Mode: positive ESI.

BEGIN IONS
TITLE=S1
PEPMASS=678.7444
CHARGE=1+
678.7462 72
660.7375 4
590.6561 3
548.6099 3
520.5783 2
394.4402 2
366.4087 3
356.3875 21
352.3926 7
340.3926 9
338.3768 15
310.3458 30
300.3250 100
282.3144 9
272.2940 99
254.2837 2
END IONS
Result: Ranked ion formulas (unconfirmed): C46H96NO+, score 0.56. Assuming C46H96NO+: fragment formulas: 660.7375 C46H94N+, 356.3875 C23H50NO+, 352.3926 C24H50N+, 340.3926 C23H50N+, 338.3768 C23H48N+, 310.3458 C21H44N+, 300.3250 C19H42NO+, 282.3144 C19H40N+, 272.2940 C17H38NO+. Retention 4540 s.

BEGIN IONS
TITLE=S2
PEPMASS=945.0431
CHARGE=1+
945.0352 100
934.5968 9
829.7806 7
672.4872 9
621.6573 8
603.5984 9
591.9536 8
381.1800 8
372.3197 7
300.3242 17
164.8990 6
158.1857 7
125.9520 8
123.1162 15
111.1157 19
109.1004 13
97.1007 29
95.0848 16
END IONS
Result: Fragments with one fitting formula: 123.1162 C9H15+, 111.1157 C8H15+, 109.1004 C8H13+, 97.1007 C7H13+, 95.0848 C7H11+. Retention 4547 s.

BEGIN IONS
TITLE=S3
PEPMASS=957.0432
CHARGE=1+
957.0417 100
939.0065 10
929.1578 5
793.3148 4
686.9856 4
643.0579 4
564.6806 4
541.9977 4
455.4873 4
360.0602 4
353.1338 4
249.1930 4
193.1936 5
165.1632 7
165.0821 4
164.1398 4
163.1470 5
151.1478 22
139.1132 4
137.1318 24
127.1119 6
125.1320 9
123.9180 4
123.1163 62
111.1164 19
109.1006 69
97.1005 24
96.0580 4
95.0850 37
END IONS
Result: Fragments with one fitting formula: 165.1632 C12H21+, 163.1470 C12H19+, 151.1478 C11H19+, 137.1318 C10H17+, 127.1119 C8H15O+, 125.1320 C9H17+, 123.1163 C9H15+, 111.1164 C8H15+, 109.1006 C8H13+, 97.1005 C7H13+, 95.0850 C7H11+. Retention 4556 s.

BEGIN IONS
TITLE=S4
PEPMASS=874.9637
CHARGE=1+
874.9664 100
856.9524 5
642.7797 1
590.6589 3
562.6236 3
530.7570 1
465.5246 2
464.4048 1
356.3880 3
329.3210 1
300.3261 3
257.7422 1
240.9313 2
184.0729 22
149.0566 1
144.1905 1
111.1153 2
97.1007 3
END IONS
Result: Mass differences fit H2O to 856.9524. Fragments with one fitting formula: 97.1007 C7H13+. Retention 4568 s.

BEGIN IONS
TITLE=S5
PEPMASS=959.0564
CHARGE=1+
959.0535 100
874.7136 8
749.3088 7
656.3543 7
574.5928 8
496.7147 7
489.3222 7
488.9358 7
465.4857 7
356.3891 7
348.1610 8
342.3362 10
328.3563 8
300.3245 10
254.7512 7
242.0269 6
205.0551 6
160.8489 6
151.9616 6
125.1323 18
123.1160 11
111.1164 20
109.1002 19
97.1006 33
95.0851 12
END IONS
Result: Fragments with one fitting formula: 125.1323 C9H17+, 123.1160 C9H15+, 111.1164 C8H15+, 109.1002 C8H13+, 97.1006 C7H13+, 95.0851 C7H11+. Retention 4576 s.

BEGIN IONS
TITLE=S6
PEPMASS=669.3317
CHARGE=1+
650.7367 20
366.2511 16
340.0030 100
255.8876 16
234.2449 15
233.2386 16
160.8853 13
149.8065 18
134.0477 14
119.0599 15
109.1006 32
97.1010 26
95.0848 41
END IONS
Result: Fragments with one fitting formula: 119.0599 C7H7N2+, 109.1006 C8H13+, 97.1010 C7H13+, 95.0848 C7H11+. Retention 4579 s.

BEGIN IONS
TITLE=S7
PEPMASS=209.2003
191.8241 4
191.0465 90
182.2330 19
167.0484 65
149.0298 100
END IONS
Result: The ion is C13H25N2+. A better scan would help confirm this. Much of the strong signal is not assigned to this ion. Retention 4588 s.

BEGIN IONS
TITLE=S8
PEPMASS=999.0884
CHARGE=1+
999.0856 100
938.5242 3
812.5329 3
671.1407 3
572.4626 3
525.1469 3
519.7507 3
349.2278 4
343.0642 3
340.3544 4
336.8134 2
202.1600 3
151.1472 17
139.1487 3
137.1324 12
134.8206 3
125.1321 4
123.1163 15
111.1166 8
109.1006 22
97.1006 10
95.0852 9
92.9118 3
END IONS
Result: Fragments with one fitting formula: 151.1472 C11H19+, 137.1324 C10H17+, 125.1321 C9H17+, 123.1163 C9H15+, 111.1166 C8H15+, 109.1006 C8H13+, 97.1006 C7H13+, 95.0852 C7H11+. Retention 4605 s.

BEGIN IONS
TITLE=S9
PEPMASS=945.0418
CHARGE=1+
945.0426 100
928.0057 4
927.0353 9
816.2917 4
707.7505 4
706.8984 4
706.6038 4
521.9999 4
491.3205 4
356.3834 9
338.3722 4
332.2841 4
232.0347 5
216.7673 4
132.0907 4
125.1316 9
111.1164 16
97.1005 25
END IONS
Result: Mass differences fit H2O to 927.0353. Fragments with one fitting formula: 125.1316 C9H17+, 111.1164 C8H15+, 97.1005 C7H13+. Retention 4607 s.

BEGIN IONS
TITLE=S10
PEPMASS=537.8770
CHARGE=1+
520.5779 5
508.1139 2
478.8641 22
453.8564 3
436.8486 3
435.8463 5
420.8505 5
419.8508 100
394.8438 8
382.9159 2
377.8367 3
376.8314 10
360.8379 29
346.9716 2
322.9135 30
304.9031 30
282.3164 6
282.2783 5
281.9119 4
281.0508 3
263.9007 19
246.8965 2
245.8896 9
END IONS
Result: Reads as inorganic or metal-containing ion. Retention 4610 s.

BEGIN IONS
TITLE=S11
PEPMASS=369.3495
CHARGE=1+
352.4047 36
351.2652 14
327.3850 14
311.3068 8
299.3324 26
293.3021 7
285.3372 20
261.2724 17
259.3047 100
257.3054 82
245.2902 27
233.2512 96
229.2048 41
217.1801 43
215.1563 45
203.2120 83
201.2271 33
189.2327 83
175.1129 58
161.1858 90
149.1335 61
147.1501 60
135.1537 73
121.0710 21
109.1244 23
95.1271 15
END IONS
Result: The ion is C27H45+. A better scan would help confirm this. Much of the strong signal is not assigned to this ion. Retention 4634 s.

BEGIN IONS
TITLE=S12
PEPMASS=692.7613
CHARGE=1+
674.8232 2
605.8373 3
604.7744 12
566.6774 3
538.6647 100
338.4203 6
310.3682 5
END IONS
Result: Reads as inorganic or metal-containing ion. Retention 4667 s.

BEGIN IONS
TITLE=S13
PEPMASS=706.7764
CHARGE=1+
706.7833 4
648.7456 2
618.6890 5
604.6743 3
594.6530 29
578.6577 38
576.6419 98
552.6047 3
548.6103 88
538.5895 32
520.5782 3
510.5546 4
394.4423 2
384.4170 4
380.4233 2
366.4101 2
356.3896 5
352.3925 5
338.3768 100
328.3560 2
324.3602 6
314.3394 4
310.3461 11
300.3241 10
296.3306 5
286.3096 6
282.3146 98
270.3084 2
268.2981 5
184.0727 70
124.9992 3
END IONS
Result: Ranked ion formulas (unconfirmed): C48H100NO+, score 0.51. Assuming C48H100NO+: fragment formulas: 618.6890 C43H88N+, 594.6530 C40H84NO+, 578.6577 C40H84N+, 576.6419 C40H82N+, 548.6103 C38H78N+, 538.5895 C36H76NO+, 352.3925 C24H50N+, 338.3768 C23H48N+, 324.3602 C22H46N+, 310.3461 C21H44N+, 300.3241 C19H42NO+, 296.3306 C20H42N+, 286.3096 C18H40NO+, 282.3146 C19H40N+, 268.2981 C18H38N+. Retention 4674 s.

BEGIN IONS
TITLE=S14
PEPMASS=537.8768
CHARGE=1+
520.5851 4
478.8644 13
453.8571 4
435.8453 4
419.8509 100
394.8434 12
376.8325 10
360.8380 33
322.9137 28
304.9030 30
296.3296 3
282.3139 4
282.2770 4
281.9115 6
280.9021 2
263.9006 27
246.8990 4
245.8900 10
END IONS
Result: Reads as inorganic or metal-containing ion. Retention 4755 s.

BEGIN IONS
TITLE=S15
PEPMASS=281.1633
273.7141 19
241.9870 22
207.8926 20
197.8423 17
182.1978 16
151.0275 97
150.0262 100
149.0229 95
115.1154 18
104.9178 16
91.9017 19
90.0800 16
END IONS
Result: Tentative composition C18H21N2O+. A better scan would help confirm this. Retention 4763 s.

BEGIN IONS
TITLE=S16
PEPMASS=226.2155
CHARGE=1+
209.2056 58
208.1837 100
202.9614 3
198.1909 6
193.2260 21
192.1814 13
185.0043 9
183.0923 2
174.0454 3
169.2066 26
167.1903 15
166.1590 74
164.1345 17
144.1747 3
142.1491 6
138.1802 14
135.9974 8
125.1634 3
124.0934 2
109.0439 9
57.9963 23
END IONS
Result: Tentative composition C14H28NO+. Another ion of the same compound would help confirm this. Retention 4790 s.

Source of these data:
Organism: Homo sapiens
Acquired on: LTQ Orbitrap Velos
Sample: material: primary human microvascular endothelial cells; method: lipidomics, positive mode, HSS T3 column, LTQ Orbitrap Velos; time: 0 h; extract: MPLEx chloroform phase (lipids); treatment: icMERS-CoV infection
Title: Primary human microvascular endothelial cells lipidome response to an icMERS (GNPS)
Keywords: omics, lipidomics, MERS-CoV
Accession: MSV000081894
